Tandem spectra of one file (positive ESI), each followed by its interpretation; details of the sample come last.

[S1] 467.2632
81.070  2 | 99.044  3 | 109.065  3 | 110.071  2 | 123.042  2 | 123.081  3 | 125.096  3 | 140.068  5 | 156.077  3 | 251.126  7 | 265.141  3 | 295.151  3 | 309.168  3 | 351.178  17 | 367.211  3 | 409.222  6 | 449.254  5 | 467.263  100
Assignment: Likely formula C23H40O8 ([M+Na]+, ion C23H40NaO8+). A better scan would help confirm this. Estimated probability 0.74. It comes off at 3.1 min.
Assigned peaks: 467.263: precursor; 449.254: C23H38NaO7+ (loss of H2O); 351.178: C17H28NaO6+; 309.168: C15H26NaO5+; 295.151: C14H24NaO5+; 265.141: C13H22NaO4+; 251.126: C12H20NaO4+; 123.042: C5H8NaO2+; 109.065: C7H9O+; 99.044: C5H7O2+; 81.070: C6H9+

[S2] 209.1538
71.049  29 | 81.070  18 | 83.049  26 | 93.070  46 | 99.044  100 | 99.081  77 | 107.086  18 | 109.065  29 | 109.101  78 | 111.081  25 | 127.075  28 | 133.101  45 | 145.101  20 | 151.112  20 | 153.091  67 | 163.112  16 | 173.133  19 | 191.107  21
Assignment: Likely formula C13H20O2 ([M+H]+, ion C13H21O2+). Estimated probability 0.82. It comes off at 3.1 min.
Assigned peaks: 173.133: C13H17+ (loss of 2 H2O); 163.112: C11H15O+ (loss of C2H6O); 153.091: C9H13O2+ (loss of C4H8); 151.112: C10H15O+ (loss of C3H6O); 145.101: C11H13+ (loss of C2H8O2); 127.075: C7H11O2+ (loss of C6H10); 111.081: C7H11O+ (loss of C6H10O); 109.101: C8H13+; 109.065: C7H9O+; 107.086: C8H11+; 99.081: C6H11O+; 99.044: C5H7O2+; 93.070: C7H9+; 83.049: C5H7O+; 81.070: C6H9+; 71.049: C4H7O+

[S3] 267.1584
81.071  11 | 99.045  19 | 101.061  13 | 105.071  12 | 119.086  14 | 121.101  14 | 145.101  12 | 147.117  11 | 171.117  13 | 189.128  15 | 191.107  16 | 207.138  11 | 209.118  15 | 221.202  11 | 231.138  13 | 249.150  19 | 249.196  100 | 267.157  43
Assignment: The ion is C15H23O4+. It comes off at 3.1 min.

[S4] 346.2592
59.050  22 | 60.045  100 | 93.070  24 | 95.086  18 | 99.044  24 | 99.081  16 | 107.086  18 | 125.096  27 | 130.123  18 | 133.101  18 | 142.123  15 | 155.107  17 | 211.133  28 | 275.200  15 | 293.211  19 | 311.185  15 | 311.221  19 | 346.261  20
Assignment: Tentative composition C18H36NO5+. A better scan would help confirm this. Estimated probability 0.79. It comes off at 3.1 min.
Assigned peaks: 346.261: precursor; 311.221: C18H31O4+ (loss of H2O + NH3); 293.211: C18H29O3+ (loss of 2 H2O + NH3); 275.200: C18H27O2+ (loss of H9NO3); 155.107: C9H15O2+; 107.086: C8H11+; 99.081: C6H11O+; 99.044: C5H7O2+; 95.086: C7H11+; 93.070: C7H9+; 59.050: C3H7O+

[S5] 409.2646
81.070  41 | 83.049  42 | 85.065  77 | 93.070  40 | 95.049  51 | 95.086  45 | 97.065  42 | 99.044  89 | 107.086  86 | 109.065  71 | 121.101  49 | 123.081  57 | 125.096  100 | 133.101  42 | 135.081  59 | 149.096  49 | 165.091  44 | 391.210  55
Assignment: Fragments with one fitting formula: 107.086 C8H11+, 95.086 C7H11+, 93.070 C7H9+, 81.070 C6H9+. Formula: undetermined. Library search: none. It comes off at 3.1 min.

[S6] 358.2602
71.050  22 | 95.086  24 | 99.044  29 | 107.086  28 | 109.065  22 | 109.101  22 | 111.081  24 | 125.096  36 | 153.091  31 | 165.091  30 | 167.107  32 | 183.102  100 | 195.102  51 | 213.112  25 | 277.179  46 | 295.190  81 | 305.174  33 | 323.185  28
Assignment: Likely formula C19H32O5 ([M+NH4]+, ion C19H36NO5+). Estimated probability 0.82. It comes off at 3.1 min.
Assigned peaks: 295.190: C17H27O4+ (loss of C2H9NO); 277.179: C17H25O3+ (loss of C2H11NO2); 213.112: C11H17O4+; 195.102: C11H15O3+; 183.102: C10H15O3+; 167.107: C10H15O2+; 165.091: C10H13O2+; 153.091: C9H13O2+; 111.081: C7H11O+; 109.101: C8H13+; 109.065: C7H9O+; 107.086: C8H11+; 99.044: C5H7O2+; 95.086: C7H11+; 71.050: C4H7O+

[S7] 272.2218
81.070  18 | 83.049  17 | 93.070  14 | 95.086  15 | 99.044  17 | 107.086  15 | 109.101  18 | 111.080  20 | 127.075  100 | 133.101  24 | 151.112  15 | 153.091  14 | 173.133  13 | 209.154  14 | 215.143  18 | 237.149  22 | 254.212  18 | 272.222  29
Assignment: Likely formula C15H26O3 ([M+NH4]+, ion C15H30NO3+). Estimated probability 0.81. It comes off at 3.2 min.
Assigned peaks: 272.222: precursor; 254.212: C15H28NO2+ (loss of H2O); 209.154: C13H21O2+ (loss of C2H9NO); 173.133: C13H17+ (loss of C2H13NO3); 127.075: C7H11O2+; 111.080: C7H11O+; 109.101: C8H13+; 107.086: C8H11+; 99.044: C5H7O2+; 95.086: C7H11+; 93.070: C7H9+; 83.049: C5H7O+; 81.070: C6H9+

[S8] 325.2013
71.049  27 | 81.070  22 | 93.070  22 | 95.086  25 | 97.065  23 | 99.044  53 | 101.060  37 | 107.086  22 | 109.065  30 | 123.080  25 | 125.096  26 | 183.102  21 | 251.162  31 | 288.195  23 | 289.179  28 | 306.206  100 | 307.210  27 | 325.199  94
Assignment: The ion is C18H29O5+. A better scan would help confirm this. Estimated probability 0.91. It comes off at 3.2 min.
Assigned peaks: 325.199: precursor; 289.179: C18H25O3+ (loss of 2 H2O); 183.102: C10H15O3+; 109.065: C7H9O+; 107.086: C8H11+; 101.060: C5H9O2+; 99.044: C5H7O2+; 97.065: C6H9O+; 95.086: C7H11+; 93.070: C7H9+; 81.070: C6H9+; 71.049: C4H7O+

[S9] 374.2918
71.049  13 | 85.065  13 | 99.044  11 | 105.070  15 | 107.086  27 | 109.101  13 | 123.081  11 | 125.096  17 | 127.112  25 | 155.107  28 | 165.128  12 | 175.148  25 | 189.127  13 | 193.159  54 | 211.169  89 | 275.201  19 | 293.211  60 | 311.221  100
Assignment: Fragments with one fitting formula: 109.101 C8H13+, 107.086 C8H11+, 105.070 C8H9+, 71.049 C4H7O+. Ranked ion formulas (unconfirmed): C20H40NO5+ (97% of fragment height). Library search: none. It comes off at 3.3 min.

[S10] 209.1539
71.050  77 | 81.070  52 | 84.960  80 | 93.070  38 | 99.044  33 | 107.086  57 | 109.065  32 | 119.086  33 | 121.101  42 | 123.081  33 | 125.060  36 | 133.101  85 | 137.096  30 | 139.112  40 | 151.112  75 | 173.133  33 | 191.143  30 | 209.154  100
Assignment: Likely formula C13H20O2 ([M+H]+, ion C13H21O2+). Estimated probability 0.77. It comes off at 3.3 min.
Assigned peaks: 209.154: precursor; 191.143: C13H19O+ (loss of H2O); 173.133: C13H17+ (loss of 2 H2O); 151.112: C10H15O+ (loss of C3H6O); 139.112: C9H15O+ (loss of C4H6O); 137.096: C9H13O+ (loss of C4H8O); 125.060: C7H9O2+ (loss of C6H12); 119.086: C9H11+ (loss of C4H10O2); 109.065: C7H9O+; 107.086: C8H11+; 99.044: C5H7O2+; 93.070: C7H9+; 81.070: C6H9+; 71.050: C4H7O+
Structure candidates for C13H20O2 [M+H]+, most likely first: CC(=O)C=CC12OC1(C)CCCC2(C)C (0.10); CC(=O)C=CC1C(C)=CC(O)CC1(C)C (0.06); something else (0.84)

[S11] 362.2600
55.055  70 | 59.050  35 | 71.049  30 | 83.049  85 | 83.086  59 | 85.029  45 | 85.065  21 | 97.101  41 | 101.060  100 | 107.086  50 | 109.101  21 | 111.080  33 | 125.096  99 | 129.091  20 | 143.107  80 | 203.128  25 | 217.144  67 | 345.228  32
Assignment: Fragments with one fitting formula: 109.101 C8H13+, 107.086 C8H11+, 97.101 C7H13+, 85.029 C4H5O2+, 83.086 C6H11+, 71.049 C4H7O+, 59.050 C3H7O+, 55.055 C4H7+. Formula: undetermined. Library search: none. It comes off at 3.3 min.

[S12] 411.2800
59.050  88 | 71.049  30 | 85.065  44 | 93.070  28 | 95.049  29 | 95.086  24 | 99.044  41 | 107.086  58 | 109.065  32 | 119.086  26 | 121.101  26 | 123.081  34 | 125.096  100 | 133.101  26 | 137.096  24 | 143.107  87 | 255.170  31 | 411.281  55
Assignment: Fragments with one fitting formula: 119.086 C9H11+, 107.086 C8H11+, 95.086 C7H11+, 93.070 C7H9+, 71.049 C4H7O+, 59.050 C3H7O+. Formula: undetermined. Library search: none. It comes off at 3.3 min.

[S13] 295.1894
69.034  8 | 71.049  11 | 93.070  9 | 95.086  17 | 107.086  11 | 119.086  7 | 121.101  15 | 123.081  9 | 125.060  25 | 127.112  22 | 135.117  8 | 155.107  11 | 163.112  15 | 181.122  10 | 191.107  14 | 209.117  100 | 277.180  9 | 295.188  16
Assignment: Likely formula C17H26O4 ([M+H]+, ion C17H27O4+). Estimated probability 0.89. It comes off at 3.3 min.
Assigned peaks: 295.188: precursor; 277.180: C17H25O3+ (loss of H2O); 209.117: C12H17O3+ (loss of C5H10O); 191.107: C12H15O2+; 181.122: C11H17O2+; 163.112: C11H15O+; 155.107: C9H15O2+; 135.117: C10H15+; 127.112: C8H15O+; 125.060: C7H9O2+; 119.086: C9H11+; 107.086: C8H11+; 95.086: C7H11+; 93.070: C7H9+; 71.049: C4H7O+; 69.034: C4H5O+

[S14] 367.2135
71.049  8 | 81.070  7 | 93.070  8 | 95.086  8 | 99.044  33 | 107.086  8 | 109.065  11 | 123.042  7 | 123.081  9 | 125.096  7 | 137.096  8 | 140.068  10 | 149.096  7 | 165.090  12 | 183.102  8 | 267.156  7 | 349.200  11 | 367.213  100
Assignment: Likely formula C20H30O6 ([M+H]+, ion C20H31O6+). Estimated probability 0.81. It comes off at 3.4 min.
Assigned peaks: 367.213: precursor; 349.200: C20H29O5+ (loss of H2O); 183.102: C10H15O3+; 165.090: C10H13O2+; 149.096: C10H13O+; 137.096: C9H13O+; 109.065: C7H9O+; 107.086: C8H11+; 99.044: C5H7O2+; 95.086: C7H11+; 93.070: C7H9+; 81.070: C6H9+; 71.049: C4H7O+

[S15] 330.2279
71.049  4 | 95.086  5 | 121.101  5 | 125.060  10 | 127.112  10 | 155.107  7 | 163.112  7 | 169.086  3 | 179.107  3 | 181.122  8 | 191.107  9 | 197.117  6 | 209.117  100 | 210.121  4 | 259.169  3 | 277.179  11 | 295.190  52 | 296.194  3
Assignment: Likely formula C17H28O5 ([M+NH4]+, ion C17H32NO5+). Some main peaks are unassigned, so the spectrum may be mixed. It comes off at 3.4 min.

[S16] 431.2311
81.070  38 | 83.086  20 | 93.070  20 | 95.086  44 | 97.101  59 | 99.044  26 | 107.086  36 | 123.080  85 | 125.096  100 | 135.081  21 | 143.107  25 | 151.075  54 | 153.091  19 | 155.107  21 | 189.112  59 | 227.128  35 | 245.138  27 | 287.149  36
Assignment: Fragments with one fitting formula: 155.107 C9H15O2+, 107.086 C8H11+, 97.101 C7H13+, 95.086 C7H11+, 93.070 C7H9+, 83.086 C6H11+, 81.070 C6H9+. Formula: undetermined. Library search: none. It comes off at 3.4 min.

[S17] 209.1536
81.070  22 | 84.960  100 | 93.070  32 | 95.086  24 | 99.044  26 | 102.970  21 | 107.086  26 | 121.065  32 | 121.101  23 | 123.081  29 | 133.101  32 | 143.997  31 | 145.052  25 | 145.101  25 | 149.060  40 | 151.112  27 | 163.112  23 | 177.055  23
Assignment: Likely formula C13H20O2 ([M+H]+, ion C13H21O2+). Estimated probability 0.82. It comes off at 3.4 min.
Assigned peaks: 163.112: C11H15O+ (loss of C2H6O); 151.112: C10H15O+ (loss of C3H6O); 145.101: C11H13+ (loss of C2H8O2); 121.065: C8H9O+ (loss of C5H12O); 107.086: C8H11+; 99.044: C5H7O2+; 95.086: C7H11+; 93.070: C7H9+; 81.070: C6H9+

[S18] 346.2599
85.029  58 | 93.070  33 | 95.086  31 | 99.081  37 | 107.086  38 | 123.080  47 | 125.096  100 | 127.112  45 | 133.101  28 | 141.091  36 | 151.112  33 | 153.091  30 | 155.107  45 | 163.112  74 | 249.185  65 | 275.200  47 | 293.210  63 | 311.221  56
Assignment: Likely formula C18H32O5 ([M+NH4]+, ion C18H36NO5+). Estimated probability 0.81. It comes off at 3.5 min.
Assigned peaks: 311.221: C18H31O4+ (loss of H2O + NH3); 293.210: C18H29O3+ (loss of 2 H2O + NH3); 275.200: C18H27O2+ (loss of H9NO3); 249.185: C16H25O2+ (loss of C2H11NO3); 163.112: C11H15O+; 155.107: C9H15O2+; 153.091: C9H13O2+; 151.112: C10H15O+; 141.091: C8H13O2+; 127.112: C8H15O+; 107.086: C8H11+; 99.081: C6H11O+; 95.086: C7H11+; 93.070: C7H9+; 85.029: C4H5O2+

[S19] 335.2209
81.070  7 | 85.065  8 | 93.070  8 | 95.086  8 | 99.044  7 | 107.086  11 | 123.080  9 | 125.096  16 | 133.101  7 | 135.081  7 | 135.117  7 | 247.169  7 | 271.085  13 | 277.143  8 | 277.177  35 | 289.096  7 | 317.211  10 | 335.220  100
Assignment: The ion is C20H31O4+. A better scan would help confirm this. Estimated probability 0.97. It comes off at 3.5 min.
Assigned peaks: 335.220: precursor; 317.211: C20H29O3+ (loss of H2O); 277.143: C16H21O4+ (loss of C4H10); 247.169: C16H23O2+ (loss of C4H8O2); 135.117: C10H15+; 135.081: C9H11O+; 107.086: C8H11+; 99.044: C5H7O2+; 95.086: C7H11+; 93.070: C7H9+; 85.065: C5H9O+; 81.070: C6H9+

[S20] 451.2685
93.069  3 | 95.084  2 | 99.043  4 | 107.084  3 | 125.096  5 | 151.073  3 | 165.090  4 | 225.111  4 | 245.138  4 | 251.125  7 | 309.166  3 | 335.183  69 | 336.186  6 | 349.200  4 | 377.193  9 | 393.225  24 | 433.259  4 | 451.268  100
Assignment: Tentative composition C25H39O7+. A better scan would help confirm this. It comes off at 3.6 min.

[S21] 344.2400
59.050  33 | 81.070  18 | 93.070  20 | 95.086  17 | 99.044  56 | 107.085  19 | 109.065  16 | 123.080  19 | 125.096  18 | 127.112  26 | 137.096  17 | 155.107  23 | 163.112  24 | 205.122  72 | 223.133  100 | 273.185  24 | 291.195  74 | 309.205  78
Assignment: Neutral losses: H2O + NH3 to 309.205. Fragments with one fitting formula: 107.085 C8H11+, 95.086 C7H11+, 93.070 C7H9+, 81.070 C6H9+, 59.050 C3H7O+. Formula: undetermined. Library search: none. It comes off at 3.6 min.

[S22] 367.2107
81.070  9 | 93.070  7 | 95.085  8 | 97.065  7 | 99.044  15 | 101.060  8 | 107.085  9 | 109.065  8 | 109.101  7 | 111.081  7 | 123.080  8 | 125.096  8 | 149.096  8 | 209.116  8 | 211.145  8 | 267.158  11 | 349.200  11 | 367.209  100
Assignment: Likely formula C20H30O6 ([M+H]+, ion C20H31O6+). A better scan would help confirm this. Estimated probability 0.75. It comes off at 3.6 min.
Assigned peaks: 367.209: precursor; 349.200: C20H29O5+ (loss of H2O); 267.158: C15H23O4+; 209.116: C12H17O3+; 149.096: C10H13O+; 111.081: C7H11O+; 109.101: C8H13+; 109.065: C7H9O+; 107.085: C8H11+; 101.060: C5H9O2+; 99.044: C5H7O2+; 97.065: C6H9O+; 95.085: C7H11+; 93.070: C7H9+; 81.070: C6H9+

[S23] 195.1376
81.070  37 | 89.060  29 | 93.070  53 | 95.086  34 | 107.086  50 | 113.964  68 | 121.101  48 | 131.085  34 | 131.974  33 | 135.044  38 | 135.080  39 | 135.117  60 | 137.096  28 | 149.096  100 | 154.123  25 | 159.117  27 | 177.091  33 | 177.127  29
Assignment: Likely formula C12H18O2 ([M+H]+, ion C12H19O2+). Estimated probability 0.74. It comes off at 3.7 min.
Assigned peaks: 177.127: C12H17O+ (loss of H2O); 159.117: C12H15+ (loss of 2 H2O); 149.096: C10H13O+ (loss of C2H6O); 137.096: C9H13O+ (loss of C3H6O); 135.117: C10H15+ (loss of C2H4O2); 135.080: C9H11O+ (loss of C3H8O); 131.085: C10H11+ (loss of C2H8O2); 107.086: C8H11+ (loss of C4H8O2); 95.086: C7H11+; 93.070: C7H9+; 81.070: C6H9+

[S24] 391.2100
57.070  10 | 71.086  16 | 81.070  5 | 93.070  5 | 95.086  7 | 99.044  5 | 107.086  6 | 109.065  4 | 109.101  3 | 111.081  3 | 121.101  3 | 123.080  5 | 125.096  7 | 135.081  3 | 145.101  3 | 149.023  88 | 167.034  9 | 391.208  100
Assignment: Tentative composition C20H32NaO6+. Estimated probability 0.67. It comes off at 3.7 min.
Assigned peaks: 391.208: precursor; 167.034: C8H7O4+; 149.023: C8H5O3+; 109.065: C7H9O+; 107.086: C8H11+; 99.044: C5H7O2+; 95.086: C7H11+; 93.070: C7H9+; 81.070: C6H9+; 71.086: C5H11+; 57.070: C4H9+

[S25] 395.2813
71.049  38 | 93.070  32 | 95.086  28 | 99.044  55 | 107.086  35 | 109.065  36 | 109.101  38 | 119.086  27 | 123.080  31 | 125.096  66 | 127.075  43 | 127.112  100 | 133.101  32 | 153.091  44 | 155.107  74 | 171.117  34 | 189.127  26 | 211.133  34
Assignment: Likely formula C23H38O5 ([M+H]+, ion C23H39O5+). Estimated probability 0.88. It comes off at 3.7 min.
Assigned peaks: 211.133: C12H19O3+; 189.127: C13H17O+; 171.117: C13H15+; 155.107: C9H15O2+; 153.091: C9H13O2+; 127.112: C8H15O+; 127.075: C7H11O2+; 119.086: C9H11+; 109.101: C8H13+; 109.065: C7H9O+; 107.086: C8H11+; 99.044: C5H7O2+; 95.086: C7H11+; 93.070: C7H9+; 71.049: C4H7O+

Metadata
Organism: Homo sapiens
Instrument: Q Exactive
Extract: ethanol-water (9:1)
Method: C18 positive ESI, Q Exactive
Material: anal region
Clinical group: healthy
Project: Amerindians UrbanizationGradient
Accession: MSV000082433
